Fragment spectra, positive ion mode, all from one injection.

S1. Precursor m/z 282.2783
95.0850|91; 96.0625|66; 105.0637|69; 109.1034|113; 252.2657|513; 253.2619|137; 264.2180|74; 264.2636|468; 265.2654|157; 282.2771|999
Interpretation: Composition C18H36NO+; not identified further. Observed at 5.4 min.

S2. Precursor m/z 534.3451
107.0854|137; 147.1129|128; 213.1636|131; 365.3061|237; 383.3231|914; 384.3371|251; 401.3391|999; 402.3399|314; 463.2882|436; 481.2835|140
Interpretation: Best ion formula, uncertain: C27H52NO7S+. Class: Steroids and steroid derivatives. Estimated probability 0.78. Observed at 5.4 min.
Fragment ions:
  m/z 463.2882 C27H43O4S+
  m/z 365.3061 C23H41O3+
  m/z 213.1636 C16H21+
  m/z 107.0854 C8H11+

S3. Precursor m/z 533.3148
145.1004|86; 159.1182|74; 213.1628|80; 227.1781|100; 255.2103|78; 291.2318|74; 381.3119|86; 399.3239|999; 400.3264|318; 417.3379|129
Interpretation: Composition C27H49O8S+; not identified further. Some main peaks are unassigned, so the spectrum may be mixed. Observed at 4.8 min.

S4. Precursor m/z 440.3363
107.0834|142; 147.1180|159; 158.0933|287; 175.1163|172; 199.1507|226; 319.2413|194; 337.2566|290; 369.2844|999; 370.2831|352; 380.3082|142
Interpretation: Composition C25H46NO5+; not identified further. Observed at 5.7 min.

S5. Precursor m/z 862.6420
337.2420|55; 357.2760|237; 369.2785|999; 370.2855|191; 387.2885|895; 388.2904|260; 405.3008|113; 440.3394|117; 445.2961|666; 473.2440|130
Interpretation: Best ion formula, uncertain: C50H88NO10+. Another ion of the same compound would help confirm this. Estimated probability 0.86. Observed at 5.6 min.
Fragment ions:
  m/z 445.2961 C27H41O5+
  m/z 440.3394 C25H46NO5+
  m/z 405.3008 C25H41O4+
  m/z 387.2885 C25H39O3+
  m/z 370.2855 C25H38O2+•
  m/z 369.2785 C25H37O2+
  m/z 357.2760 C24H37O2+

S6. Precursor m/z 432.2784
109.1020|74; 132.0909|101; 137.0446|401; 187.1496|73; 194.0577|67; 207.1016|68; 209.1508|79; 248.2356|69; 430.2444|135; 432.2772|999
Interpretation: Low-mass fragments fit 109.1020 C8H13+. No confident formula. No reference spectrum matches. Observed at 5.0 min.

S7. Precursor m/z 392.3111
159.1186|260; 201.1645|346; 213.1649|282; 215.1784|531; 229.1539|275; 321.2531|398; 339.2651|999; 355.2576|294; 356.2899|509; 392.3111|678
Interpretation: Precursor loses 2 H2O to 356.2899. No confident formula. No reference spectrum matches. Observed at 5.1 min.

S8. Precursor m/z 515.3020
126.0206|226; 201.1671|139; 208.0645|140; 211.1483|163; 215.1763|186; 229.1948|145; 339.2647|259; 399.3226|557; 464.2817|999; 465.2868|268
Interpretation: Composition C27H47O7S+; not identified further. A better scan would help confirm this. Observed at 4.8 min.

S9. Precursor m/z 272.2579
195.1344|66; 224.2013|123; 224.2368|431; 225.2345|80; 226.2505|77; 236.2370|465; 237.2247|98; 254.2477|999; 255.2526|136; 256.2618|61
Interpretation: Ion C16H34NO2+, likely [M+H]+ of C16H33NO2; structure open. Estimated probability 0.71. Observed at 4.9 min.
Fragment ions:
  m/z 254.2477 C16H32NO+
  m/z 236.2370 C16H30N+
  m/z 224.2368 C15H30N+
  m/z 224.2013 C14H26NO+

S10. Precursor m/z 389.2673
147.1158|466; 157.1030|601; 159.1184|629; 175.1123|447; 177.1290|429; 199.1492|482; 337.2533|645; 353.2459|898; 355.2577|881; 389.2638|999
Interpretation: Precursor loses 2 H2O to 353.2459. No confident formula. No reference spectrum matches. Observed at 5.3 min.

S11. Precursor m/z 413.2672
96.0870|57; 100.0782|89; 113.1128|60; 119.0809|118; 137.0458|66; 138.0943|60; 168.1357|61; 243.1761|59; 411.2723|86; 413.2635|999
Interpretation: Best ion formula, uncertain: C24H38NaO4+. A better scan would help confirm this. Observed at 5.5 min.

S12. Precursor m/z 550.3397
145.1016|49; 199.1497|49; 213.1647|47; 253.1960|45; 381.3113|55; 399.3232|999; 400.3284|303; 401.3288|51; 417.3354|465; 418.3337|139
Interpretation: Composition C27H52NO8S+; not identified further. A better scan would help confirm this. Observed at 4.8 min.

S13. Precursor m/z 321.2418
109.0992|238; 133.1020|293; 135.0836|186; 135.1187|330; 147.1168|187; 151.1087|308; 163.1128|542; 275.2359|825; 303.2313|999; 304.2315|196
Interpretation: Composition C20H33O3+; not identified further. A better scan would help confirm this. Estimated probability 0.90. Observed at 5.3 min.
Fragment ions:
  m/z 303.2313 C20H31O2+
  m/z 275.2359 C19H31O+
  m/z 163.1128 C11H15O+
  m/z 147.1168 C11H15+
  m/z 133.1020 C10H13+

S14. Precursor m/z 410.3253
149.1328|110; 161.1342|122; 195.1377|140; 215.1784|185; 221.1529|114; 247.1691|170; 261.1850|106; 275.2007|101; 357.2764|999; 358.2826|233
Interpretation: [M+NH4]+ of C24H40O4; a weak lead is ChenoDeoxyCholic acid, CC(CCC(=O)O)C1CCC2C3C(O)CC4CC(O)CCC4(C)C3CCC12C or something close to it. Class: Steroids and steroid derivatives. Estimated probability 0.58. Observed at 5.6 min.
Fragment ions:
  m/z 357.2764 C24H37O2+
  m/z 221.1529 C14H21O2+
  m/z 215.1784 C16H23+
  m/z 195.1377 C12H19O2+
  m/z 149.1328 C11H17+

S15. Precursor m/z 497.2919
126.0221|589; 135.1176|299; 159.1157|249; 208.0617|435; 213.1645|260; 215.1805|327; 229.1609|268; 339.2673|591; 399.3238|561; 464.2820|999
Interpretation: Ion C27H45O6S+, likely [M+H-2H2O]+ of C27H48O8S; structure open. Class: Steroids and steroid derivatives. A better scan would help confirm this. Estimated probability 0.77. Observed at 4.9 min.
Ranked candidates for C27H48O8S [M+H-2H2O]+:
  CC(COS(=O)(=O)O)C(O)CCC(C)C1CCC2C3C(O)CC4CC(O)CCC4(C)C3CC(O)C12C (4%)
  CC(CO)C(CCC(C)C1CCC2C3C(O)CC4CC(O)CCC4(C)C3CC(O)C12C)OS(=O)(=O)O (in silico) (4%)
  5b-Cyprinol sulfate, CC(CCCC(CO)COS(=O)(=O)O)C1CCC2C3C(O)CC4CC(O)CCC4(C)C3CC(O)C12C (3%)
  something else (89%)
Fragment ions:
  m/z 399.3238 C27H43O2+
  m/z 339.2673 C24H35O+
  m/z 229.1609 C13H25OS+
  m/z 215.1805 C16H23+
  m/z 213.1645 C16H21+
  m/z 159.1157 C12H15+
  m/z 135.1176 C10H15+

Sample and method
Source given for the study: animalia
Instrument: maXis
Preparation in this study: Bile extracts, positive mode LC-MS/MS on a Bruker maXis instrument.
Sample: material: intestine; method: positive mode LC-MS/MS, maXis
Study: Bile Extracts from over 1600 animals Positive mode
Keywords: Bile Acids, Animals, Bile Salts
Accession: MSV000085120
